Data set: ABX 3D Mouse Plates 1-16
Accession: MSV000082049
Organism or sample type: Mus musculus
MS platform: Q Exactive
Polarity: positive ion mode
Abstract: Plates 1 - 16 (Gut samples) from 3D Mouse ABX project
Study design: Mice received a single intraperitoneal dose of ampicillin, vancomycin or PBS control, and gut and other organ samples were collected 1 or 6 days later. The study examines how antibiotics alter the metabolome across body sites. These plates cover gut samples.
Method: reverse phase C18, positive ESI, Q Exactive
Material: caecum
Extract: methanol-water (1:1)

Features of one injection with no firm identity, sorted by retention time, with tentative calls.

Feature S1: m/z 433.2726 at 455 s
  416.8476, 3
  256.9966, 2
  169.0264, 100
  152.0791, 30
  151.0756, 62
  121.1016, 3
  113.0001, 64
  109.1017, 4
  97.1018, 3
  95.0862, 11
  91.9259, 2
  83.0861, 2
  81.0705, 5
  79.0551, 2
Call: Best ion formula, uncertain: C22H42O6P+.
Peaks: 81.0705 = C6H9+; 95.0862 = C7H11+; 109.1017 = C8H13+; 113.0001 = CH6O4P+; 151.0756 = C9H11O2+; 169.0264 = C4H10O5P+
Ranked candidates for C22H41O6P [M+H]+: CCCCCCCCC=CCCCCCCCC(=O)OCC1COP(=O)(OC)O1 (0.46); something else (0.54)

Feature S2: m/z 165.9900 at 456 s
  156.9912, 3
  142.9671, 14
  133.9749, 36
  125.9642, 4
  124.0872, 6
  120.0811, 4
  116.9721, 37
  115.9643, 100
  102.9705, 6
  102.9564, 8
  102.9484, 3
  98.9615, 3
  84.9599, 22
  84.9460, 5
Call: Likely inorganic or metal-containing ion.

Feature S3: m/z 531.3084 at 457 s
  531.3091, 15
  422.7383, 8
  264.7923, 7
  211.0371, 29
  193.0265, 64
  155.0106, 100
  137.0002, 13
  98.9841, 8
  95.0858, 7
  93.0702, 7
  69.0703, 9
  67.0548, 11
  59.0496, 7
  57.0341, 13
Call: Tentative formulas, best first: C27H48O8P+ 0.76; C32H44NaO5+ 0.15. The first would be C27H47O8P as [M+H]+. Assuming C27H48O8P+: peaks explained: 211.0371 C6H12O6P+, 193.0265 C6H10O5P+, 155.0106 C3H8O5P+, 137.0002 C3H6O4P+, 98.9841 H4O4P+, 95.0858 C7H11+, 93.0702 C7H9+, 69.0703 C5H9+, 67.0548 C5H7+, 59.0496 C3H7O+, 57.0341 C3H5O+.
